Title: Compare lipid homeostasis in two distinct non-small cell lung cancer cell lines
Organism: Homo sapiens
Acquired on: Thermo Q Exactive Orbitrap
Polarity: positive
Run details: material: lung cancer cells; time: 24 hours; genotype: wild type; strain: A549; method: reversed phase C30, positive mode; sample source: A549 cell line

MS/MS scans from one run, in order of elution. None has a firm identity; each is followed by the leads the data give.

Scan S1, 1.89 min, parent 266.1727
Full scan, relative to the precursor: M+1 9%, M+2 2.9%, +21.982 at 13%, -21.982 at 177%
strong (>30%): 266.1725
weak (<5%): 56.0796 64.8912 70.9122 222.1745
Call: Composition C13H25NNaO3+; not identified further. Another ion of the same compound would help confirm this.

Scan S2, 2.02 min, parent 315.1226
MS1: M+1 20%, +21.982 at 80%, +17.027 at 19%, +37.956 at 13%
strong (>30%): 149.0597 [C9H9O2+ (loss of C9H10O3)]
medium (5-30%): 105.0334 [C7H5O+]
Call: Tentatively Diethylene glycol dibenzoate, O=C(OCCOCCOC(=O)c1ccccc1)c1ccccc1 (C18H18O5, [M+H]+). (p = 0.67).
Ranked candidates for C18H18O5 [M+H]+: Diethylene glycol dibenzoate, O=C(OCCOCCOC(=O)c1ccccc1)c1ccccc1, p=67%; none of these, p=33%

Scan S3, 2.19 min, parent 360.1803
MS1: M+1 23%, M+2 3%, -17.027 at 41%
strong (>30%): 105.0331 [C7H5O+] 163.0750 [C10H11O2+ (loss of C10H15NO3)]
medium (5-30%): 50.9154 70.9021 91.1178 156.0961 162.1537 286.0204 293.9956
Call: Best ion formula, uncertain: C20H26NO5+. (p = 0.82).
Ranked candidates for C20H22O5 [M+NH4]+: Di(propylene glycol) dibenzoate, CC(COCC(C)OC(=O)c1ccccc1)OC(=O)c1ccccc1, p=44%; 2-(2-benzoyloxypropoxy)propyl benzoate, CC(COC(=O)c1ccccc1)OCC(C)OC(=O)c1ccccc1, p=5%; 3-(2-benzoyloxypropoxy)propyl benzoate, CC(COCCCOC(=O)c1ccccc1)OC(=O)c1ccccc1, p=3%; none of these, p=48%

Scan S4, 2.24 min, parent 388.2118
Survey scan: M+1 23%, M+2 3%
strong (>30%): 105.0333 [C7H5O+] 163.0750 [C10H11O2+]
medium (5-30%): 78.9263 81.0373 150.1530 200.0647
Call: Best ion formula, uncertain: C22H30NO5+. (p = 0.71)

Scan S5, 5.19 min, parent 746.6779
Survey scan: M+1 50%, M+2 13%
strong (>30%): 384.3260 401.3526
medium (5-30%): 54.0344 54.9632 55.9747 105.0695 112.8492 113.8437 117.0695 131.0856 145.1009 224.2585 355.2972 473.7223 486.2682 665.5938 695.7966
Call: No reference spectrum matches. Ranked ion formulas (unconfirmed): C44H93NO5P+, score 0.37. Small ions: 145.1009 C11H13+, 131.0856 C10H11+, 117.0695 C9H9+, 105.0695 C8H9+, 54.0344 C3H4N+.

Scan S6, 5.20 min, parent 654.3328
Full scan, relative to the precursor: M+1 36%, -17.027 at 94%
strong (>30%): 525.1793 [C25H35O8P2+ (loss of C8H19N)] 581.2396 [C29H43O8P2+ (loss of C4H11N)] 637.3030 [C33H51O8P2+ (loss of NH3)]
medium (5-30%): 61.0082 131.1023 147.1166 [C11H15+] 213.1655 215.0936 [C13H13NO2+•] 337.0228 [C11H15O8P2+] 351.9612 393.0855 [C15H23O8P2+] 434.0010 469.1218 579.3281 626.0213
Call: Tentatively CC(C)(C)c1ccc(OP2(=O)OCC3(CO2)COP(=O)(Oc2ccc(C(C)(C)C)cc2C(C)(C)C)OC3)c(C(C)(C)C)c1 (C33H50O8P2, [M+NH4]+). (p = 0.63).
Ranked candidates for C33H50O8P2 [M+NH4]+: CC(C)(C)c1ccc(OP2(=O)OCC3(CO2)COP(=O)(Oc2ccc(C(C)(C)C)cc2C(C)(C)C)OC3)c(C(C)(C)C)c1, p=63%; none of these, p=37%

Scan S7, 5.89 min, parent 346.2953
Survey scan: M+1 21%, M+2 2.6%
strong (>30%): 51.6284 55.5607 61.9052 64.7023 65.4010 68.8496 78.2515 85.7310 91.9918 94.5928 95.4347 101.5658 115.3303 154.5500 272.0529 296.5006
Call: Best ion formula, uncertain: C19H40NO4+. Much of the strong signal is not assigned to this ion.

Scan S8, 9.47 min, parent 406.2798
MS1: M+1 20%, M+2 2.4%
strong (>30%): 129.0178 [C5H5O4+] 185.0811 [C9H13O4+]
medium (5-30%): 81.4098 86.8791 174.5954
Call: C20H40NO7+; most likely C20H36O7 as [M+NH4]+. No structure assigned. Class: Carboxylic acids and derivatives. A better scan would help confirm this. (p = 0.93).
Ranked candidates for C20H36O7 [M+NH4]+: CCCCCCOC(=O)C(O)(CC(=O)OCCCC)CC(=O)OCCCC, p=25%; CCCCCCOC(=O)CC(O)(CC(=O)OCCCC)C(=O)OCCCC (in silico), p=13%; tributyl 2-ethoxypropane-1,2,3-tricarboxylate, CCCCOC(=O)CC(CC(=O)OCCCC)(OCC)C(=O)OCCCC, p=3%; none of these, p=59%
